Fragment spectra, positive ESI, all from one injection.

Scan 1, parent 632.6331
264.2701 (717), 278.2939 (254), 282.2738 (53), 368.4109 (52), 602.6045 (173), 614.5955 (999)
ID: Tentative composition C42H82NO2+. This scan alone may not settle the call. tR 1509 s.

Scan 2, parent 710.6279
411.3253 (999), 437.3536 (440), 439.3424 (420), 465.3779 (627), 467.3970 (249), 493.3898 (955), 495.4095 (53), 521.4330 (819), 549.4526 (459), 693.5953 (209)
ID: Ion formula C43H84NO6+; adduct and structure open. This scan alone may not settle the call. Much of the strong signal is not assigned to this ion. tR 1512 s.

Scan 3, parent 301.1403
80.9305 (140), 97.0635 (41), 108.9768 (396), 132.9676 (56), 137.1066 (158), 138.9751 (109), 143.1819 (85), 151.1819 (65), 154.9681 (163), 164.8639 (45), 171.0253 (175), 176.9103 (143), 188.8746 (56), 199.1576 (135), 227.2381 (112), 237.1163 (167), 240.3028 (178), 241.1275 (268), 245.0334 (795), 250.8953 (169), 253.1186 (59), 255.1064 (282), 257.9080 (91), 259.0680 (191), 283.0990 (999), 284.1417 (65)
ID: Ion formula C16H22NaO4+; adduct and structure open. This ion alone may not settle the call. tR 1511 s.

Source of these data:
Sample origin: Homo sapiens
Acquired on: LTQ Velos ETD
This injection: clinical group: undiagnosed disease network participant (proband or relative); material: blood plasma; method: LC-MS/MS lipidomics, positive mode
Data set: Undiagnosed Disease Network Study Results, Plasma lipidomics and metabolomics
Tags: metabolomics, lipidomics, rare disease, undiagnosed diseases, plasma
